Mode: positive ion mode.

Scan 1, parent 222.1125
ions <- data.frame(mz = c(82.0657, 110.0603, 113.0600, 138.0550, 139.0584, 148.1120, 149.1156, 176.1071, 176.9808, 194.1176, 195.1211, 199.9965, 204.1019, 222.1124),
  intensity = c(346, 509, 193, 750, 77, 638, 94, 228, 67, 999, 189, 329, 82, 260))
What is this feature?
C12H16NO3+; most likely C12H15NO3 as [M+H]+. No structure assigned. Observed at 31.8 min.
Peak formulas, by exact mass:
  82.0657 C5H8N+ (loss of C7H8O3)
  110.0603 C6H8NO+ (loss of C6H8O2)
  113.0600 C6H9O2+ (loss of C6H7NO)
  138.0550 C7H8NO2+ (loss of C5H8O)
  148.1120 C10H14N+ (loss of C2H2O3)
  176.1071 C11H14NO+ (loss of CH2O2)
  194.1176 C11H16NO2+ (loss of CO)
  204.1019 C12H14NO2+ (loss of H2O)
  222.1124 C12H16NO3+ (precursor)

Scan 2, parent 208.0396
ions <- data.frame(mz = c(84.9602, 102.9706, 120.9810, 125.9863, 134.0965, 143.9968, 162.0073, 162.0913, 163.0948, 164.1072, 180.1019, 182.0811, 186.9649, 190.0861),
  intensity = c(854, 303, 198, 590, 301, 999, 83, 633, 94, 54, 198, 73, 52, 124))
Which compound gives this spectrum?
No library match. Formula: undetermined. Observed at 31.2 min.

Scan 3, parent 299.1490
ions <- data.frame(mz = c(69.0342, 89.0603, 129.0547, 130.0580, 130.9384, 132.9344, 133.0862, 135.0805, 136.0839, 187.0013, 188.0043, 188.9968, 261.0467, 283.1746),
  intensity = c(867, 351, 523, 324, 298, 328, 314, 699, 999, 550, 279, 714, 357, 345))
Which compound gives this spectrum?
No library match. Formula: undetermined. By mass alone: 135.0805 C9H11O+, 133.0862 C6H13O3+, 129.0547 C6H9O3+, 89.0603 C4H9O2+, 69.0342 C4H5O+. Possible markers: 133.0862 (polyethylene glycol unit), 89.0603 (polyethylene glycol unit). Observed at 31.0 min.

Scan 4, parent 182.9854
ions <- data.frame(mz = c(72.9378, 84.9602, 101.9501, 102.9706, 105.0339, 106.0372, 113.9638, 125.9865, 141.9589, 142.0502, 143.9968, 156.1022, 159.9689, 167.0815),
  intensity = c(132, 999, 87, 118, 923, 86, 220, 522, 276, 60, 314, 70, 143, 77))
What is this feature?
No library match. Formula: undetermined. Observed at 31.5 min.

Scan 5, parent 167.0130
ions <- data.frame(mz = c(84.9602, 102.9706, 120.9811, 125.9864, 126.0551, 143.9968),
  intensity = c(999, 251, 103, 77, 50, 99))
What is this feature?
Reads as calcium adduct ion (CaC5H7N2O2+). Observed at 31.6 min.

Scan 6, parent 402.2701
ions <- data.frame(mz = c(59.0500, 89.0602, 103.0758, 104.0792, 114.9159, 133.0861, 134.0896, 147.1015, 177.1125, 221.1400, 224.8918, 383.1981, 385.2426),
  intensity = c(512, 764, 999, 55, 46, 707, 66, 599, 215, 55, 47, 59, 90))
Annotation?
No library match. Formula: undetermined. By mass alone: 147.1015 C7H15O3+, 133.0861 C6H13O3+, 103.0758 C5H11O2+, 89.0602 C4H9O2+. Possible markers: 133.0861 (polyethylene glycol unit), 89.0602 (polyethylene glycol unit). Observed at 30.6 min.

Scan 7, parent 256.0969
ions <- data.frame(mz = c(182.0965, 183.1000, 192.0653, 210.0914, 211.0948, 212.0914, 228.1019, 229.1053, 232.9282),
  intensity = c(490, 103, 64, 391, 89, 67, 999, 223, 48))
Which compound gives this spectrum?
Tentative composition C15H14NO3+. Observed at 31.9 min.
Peak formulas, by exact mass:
  182.0965 C13H12N+ (loss of C2H2O3)
  192.0653 C10H10NO3+ (loss of C5H4)
  210.0914 C14H12NO+ (loss of CH2O2)
  228.1019 C14H14NO2+ (loss of CO)

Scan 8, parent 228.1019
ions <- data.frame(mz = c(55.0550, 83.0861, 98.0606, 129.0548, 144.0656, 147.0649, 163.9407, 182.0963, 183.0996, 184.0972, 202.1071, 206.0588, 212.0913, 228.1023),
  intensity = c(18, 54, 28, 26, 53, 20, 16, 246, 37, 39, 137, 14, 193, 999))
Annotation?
C14H14NO2+; most likely C14H13NO2 as [M+H]+. No structure assigned. Observed at 31.0 min.

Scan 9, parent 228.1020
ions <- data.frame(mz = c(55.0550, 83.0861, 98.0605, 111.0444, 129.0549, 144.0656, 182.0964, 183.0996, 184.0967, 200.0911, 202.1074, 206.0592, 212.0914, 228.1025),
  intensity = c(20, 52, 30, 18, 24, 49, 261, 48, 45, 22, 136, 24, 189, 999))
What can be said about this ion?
C14H14NO2+; most likely C14H13NO2 as [M+H]+. No structure assigned. Observed at 30.4 min.

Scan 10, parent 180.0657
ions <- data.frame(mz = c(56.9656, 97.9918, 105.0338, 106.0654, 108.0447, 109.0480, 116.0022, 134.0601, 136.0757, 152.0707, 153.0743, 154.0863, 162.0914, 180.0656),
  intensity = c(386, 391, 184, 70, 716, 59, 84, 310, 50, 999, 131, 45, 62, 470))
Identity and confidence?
C9H10NO3+; most likely C9H9NO3 as [M+H]+. No structure assigned. Observed at 31.8 min.
Peak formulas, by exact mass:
  105.0338 C7H5O+ (loss of C2H5NO2)
  106.0654 C7H8N+ (loss of C2H2O3)
  108.0447 C6H6NO+ (loss of C3H4O2)
  134.0601 C8H8NO+ (loss of CH2O2)
  136.0757 C8H10NO+ (loss of CO2)
  152.0707 C8H10NO2+ (loss of CO)
  180.0656 C9H10NO3+ (precursor)

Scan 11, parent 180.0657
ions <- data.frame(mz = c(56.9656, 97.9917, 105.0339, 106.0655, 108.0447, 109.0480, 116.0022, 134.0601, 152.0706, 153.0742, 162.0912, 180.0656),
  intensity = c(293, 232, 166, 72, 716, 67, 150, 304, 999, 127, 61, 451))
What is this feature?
C9H10NO3+; most likely C9H9NO3 as [M+H]+. No structure assigned. Observed at 31.0 min.
Peak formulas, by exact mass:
  105.0339 C7H5O+ (loss of C2H5NO2)
  106.0655 C7H8N+ (loss of C2H2O3)
  108.0447 C6H6NO+ (loss of C3H4O2)
  134.0601 C8H8NO+ (loss of CH2O2)
  152.0706 C8H10NO2+ (loss of CO)
  180.0656 C9H10NO3+ (precursor)

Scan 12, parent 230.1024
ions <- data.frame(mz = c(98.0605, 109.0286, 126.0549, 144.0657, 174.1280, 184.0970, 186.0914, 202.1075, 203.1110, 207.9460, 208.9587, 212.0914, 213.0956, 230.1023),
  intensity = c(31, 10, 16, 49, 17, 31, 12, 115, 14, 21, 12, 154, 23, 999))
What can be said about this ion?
Tentative composition C10H16NO5+. Observed at 31.9 min.
Peak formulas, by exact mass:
  98.0605 C5H8NO+ (loss of C5H8O4)
  109.0286 C6H5O2+ (loss of C4H11NO3)
  126.0549 C6H8NO2+ (loss of C4H8O3)
  144.0657 C6H10NO3+ (loss of C4H6O2)
  184.0970 C9H14NO3+ (loss of CH2O2)
  202.1075 C9H16NO4+ (loss of CO)
  212.0914 C10H14NO4+ (loss of H2O)
  230.1023 C10H16NO5+ (precursor)

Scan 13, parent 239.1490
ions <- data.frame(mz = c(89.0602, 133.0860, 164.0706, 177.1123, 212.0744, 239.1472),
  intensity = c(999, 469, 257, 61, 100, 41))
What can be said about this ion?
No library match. Formula: undetermined. By mass alone: 133.0860 C6H13O3+, 89.0602 C4H9O2+. Possible markers: 133.0860 (polyethylene glycol unit), 89.0602 (polyethylene glycol unit). Observed at 31.9 min.

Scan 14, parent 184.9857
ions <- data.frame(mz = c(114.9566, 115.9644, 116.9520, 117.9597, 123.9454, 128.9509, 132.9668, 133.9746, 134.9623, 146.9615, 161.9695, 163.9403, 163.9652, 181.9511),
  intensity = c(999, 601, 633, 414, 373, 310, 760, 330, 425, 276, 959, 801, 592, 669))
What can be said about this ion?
Likely inorganic or metal-containing ion. Observed at 32.9 min.

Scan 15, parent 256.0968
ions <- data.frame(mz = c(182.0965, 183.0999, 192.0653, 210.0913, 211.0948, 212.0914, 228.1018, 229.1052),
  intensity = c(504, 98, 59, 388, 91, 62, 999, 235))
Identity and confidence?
Tentative composition C15H14NO3+. Observed at 31.0 min.
Peak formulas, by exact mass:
  182.0965 C13H12N+ (loss of C2H2O3)
  192.0653 C10H10NO3+ (loss of C5H4)
  210.0913 C14H12NO+ (loss of CH2O2)
  228.1018 C14H14NO2+ (loss of CO)

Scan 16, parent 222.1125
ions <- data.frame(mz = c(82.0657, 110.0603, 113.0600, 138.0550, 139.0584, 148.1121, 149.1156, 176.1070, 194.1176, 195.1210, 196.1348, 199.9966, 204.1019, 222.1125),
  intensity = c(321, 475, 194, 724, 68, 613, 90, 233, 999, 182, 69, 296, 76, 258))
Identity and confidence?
C12H16NO3+; most likely C12H15NO3 as [M+H]+. No structure assigned. Observed at 31.0 min.
Peak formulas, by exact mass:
  82.0657 C5H8N+ (loss of C7H8O3)
  110.0603 C6H8NO+ (loss of C6H8O2)
  113.0600 C6H9O2+ (loss of C6H7NO)
  138.0550 C7H8NO2+ (loss of C5H8O)
  148.1121 C10H14N+ (loss of C2H2O3)
  176.1070 C11H14NO+ (loss of CH2O2)
  194.1176 C11H16NO2+ (loss of CO)
  204.1019 C12H14NO2+ (loss of H2O)
  222.1125 C12H16NO3+ (precursor)

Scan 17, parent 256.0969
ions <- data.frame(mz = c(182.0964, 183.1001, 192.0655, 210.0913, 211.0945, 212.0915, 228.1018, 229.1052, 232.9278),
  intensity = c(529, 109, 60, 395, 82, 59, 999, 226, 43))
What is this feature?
Tentative composition C15H14NO3+. Observed at 30.3 min.
Peak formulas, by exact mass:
  182.0964 C13H12N+ (loss of C2H2O3)
  192.0655 C10H10NO3+ (loss of C5H4)
  210.0913 C14H12NO+ (loss of CH2O2)
  228.1018 C14H14NO2+ (loss of CO)

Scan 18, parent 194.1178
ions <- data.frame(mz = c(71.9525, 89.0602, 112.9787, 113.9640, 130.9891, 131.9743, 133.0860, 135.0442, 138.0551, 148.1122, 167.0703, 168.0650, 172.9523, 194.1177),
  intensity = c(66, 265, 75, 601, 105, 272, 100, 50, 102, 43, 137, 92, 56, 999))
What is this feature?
Tentative composition C11H16NO2+. Observed at 30.9 min.

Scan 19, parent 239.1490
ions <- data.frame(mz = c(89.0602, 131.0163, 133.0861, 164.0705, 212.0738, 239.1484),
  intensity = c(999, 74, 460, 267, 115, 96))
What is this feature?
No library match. Formula: undetermined. By mass alone: 133.0861 C6H13O3+, 89.0602 C4H9O2+. Possible markers: 133.0861 (polyethylene glycol unit), 89.0602 (polyethylene glycol unit). Observed at 31.1 min.

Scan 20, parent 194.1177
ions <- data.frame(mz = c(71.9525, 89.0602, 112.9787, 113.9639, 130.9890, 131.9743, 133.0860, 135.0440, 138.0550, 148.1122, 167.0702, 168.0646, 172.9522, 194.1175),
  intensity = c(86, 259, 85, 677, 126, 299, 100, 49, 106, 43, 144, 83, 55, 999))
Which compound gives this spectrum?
Tentative composition C11H16NO2+. Observed at 31.7 min.

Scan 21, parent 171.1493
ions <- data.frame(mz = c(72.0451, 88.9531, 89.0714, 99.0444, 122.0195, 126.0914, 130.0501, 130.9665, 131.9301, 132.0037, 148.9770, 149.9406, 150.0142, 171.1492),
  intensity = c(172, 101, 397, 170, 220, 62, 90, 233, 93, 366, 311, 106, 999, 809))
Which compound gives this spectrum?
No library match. Formula: undetermined. By mass alone: 126.0914 C7H12NO+, 89.0714 C3H9N2O+, 72.0451 C3H6NO+. Observed at 31.9 min.

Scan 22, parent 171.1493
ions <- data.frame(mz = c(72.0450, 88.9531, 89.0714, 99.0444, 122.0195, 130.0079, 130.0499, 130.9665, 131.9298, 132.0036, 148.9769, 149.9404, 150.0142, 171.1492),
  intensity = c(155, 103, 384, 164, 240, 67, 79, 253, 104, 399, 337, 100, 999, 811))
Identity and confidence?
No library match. Formula: undetermined. By mass alone: 89.0714 C3H9N2O+, 72.0450 C3H6NO+. Observed at 31.3 min.

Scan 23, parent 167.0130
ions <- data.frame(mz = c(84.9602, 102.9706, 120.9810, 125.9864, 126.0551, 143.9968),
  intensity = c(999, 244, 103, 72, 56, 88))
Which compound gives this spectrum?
Reads as calcium adduct ion (CaC5H7N2O2+). Observed at 31.1 min.

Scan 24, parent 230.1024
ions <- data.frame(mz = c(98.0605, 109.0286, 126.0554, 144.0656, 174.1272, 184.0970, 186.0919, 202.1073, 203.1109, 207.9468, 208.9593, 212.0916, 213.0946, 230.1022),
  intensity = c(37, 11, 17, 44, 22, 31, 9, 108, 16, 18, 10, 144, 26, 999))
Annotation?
Tentative composition C10H16NO5+. Observed at 30.9 min.
Peak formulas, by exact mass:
  98.0605 C5H8NO+ (loss of C5H8O4)
  109.0286 C6H5O2+ (loss of C4H11NO3)
  126.0554 C6H8NO2+ (loss of C4H8O3)
  144.0656 C6H10NO3+ (loss of C4H6O2)
  184.0970 C9H14NO3+ (loss of CH2O2)
  202.1073 C9H16NO4+ (loss of CO)
  212.0916 C10H14NO4+ (loss of H2O)
  230.1022 C10H16NO5+ (precursor)

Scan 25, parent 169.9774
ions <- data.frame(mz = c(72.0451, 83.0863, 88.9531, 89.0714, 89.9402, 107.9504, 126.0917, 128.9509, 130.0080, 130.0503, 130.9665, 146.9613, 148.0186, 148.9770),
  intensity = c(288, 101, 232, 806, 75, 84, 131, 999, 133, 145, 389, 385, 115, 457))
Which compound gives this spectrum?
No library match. Formula: undetermined. Observed at 31.0 min.

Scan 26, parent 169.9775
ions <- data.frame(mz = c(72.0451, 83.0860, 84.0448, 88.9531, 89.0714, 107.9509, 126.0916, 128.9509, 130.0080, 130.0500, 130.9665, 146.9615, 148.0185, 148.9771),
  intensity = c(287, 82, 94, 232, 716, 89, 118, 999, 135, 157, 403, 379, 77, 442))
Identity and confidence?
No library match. Formula: undetermined. Observed at 31.8 min.

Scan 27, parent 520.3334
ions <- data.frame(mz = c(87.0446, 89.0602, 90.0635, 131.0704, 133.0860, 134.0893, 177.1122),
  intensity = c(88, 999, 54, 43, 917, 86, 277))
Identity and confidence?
[M+NH4]+ of C22H46O12, probably undecaethylene glycol, OCCOCCOCCOCCOCCOCCOCCOCCOCCOCCOCCO. Class: Organooxygen compounds. Observed at 32.0 min.
Chance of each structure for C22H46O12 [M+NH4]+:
  0.85 undecaethylene glycol, OCCOCCOCCOCCOCCOCCOCCOCCOCCOCCOCCO
  0.15 not listed
Peak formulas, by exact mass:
  87.0446 C4H7O2+
  89.0602 C4H9O2+
  131.0704 C6H11O3+
  133.0860 C6H13O3+
  177.1122 C8H17O4+

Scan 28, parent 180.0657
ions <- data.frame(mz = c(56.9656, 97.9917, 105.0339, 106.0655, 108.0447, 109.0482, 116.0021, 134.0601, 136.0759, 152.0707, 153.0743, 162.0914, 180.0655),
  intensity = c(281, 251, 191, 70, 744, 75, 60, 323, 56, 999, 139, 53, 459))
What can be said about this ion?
C9H10NO3+; most likely C9H9NO3 as [M+H]+. No structure assigned. Observed at 30.3 min.
Peak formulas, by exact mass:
  105.0339 C7H5O+ (loss of C2H5NO2)
  106.0655 C7H8N+ (loss of C2H2O3)
  108.0447 C6H6NO+ (loss of C3H4O2)
  134.0601 C8H8NO+ (loss of CH2O2)
  136.0759 C8H10NO+ (loss of CO2)
  152.0707 C8H10NO2+ (loss of CO)
  180.0655 C9H10NO3+ (precursor)

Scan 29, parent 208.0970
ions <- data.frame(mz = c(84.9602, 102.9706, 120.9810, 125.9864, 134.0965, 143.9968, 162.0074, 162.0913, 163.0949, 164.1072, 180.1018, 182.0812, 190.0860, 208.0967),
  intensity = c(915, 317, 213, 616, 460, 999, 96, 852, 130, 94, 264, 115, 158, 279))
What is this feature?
C11H14NO3+; most likely C11H13NO3 as [M+H]+. No structure assigned. Some main peaks are unassigned, so the spectrum may be mixed. Observed at 31.6 min.

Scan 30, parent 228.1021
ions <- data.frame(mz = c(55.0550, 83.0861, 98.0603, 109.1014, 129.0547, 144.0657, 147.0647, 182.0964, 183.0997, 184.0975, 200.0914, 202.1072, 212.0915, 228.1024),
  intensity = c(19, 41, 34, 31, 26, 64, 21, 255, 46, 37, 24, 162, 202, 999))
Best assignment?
C14H14NO2+; most likely C14H13NO2 as [M+H]+. No structure assigned. Observed at 31.6 min.

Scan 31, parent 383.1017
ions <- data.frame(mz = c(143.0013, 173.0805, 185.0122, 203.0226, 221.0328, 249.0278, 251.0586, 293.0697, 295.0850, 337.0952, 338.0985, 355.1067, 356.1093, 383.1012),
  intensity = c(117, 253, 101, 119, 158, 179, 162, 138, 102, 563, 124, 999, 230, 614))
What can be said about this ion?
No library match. Tentative formulas, best first: C17H20ClN2O6+ (score 0.13, explains 87%). Observed at 31.1 min.

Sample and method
Species: Clostridium difficile
Instrument: UHPLC dionex 3000- qExactive Focus
Preparation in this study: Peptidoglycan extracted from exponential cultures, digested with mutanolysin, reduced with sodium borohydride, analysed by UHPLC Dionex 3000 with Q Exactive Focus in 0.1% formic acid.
Sample metadata: material: peptidoglycan muropeptides from vegetative cells; strain: 630Δerm; genotype: csfV ΔpgdA ΔpgdB triple mutant; medium: sporulation medium; time: 6 h exponential growth
Project: 2020 LCMS CdifficilePGs deacetylation
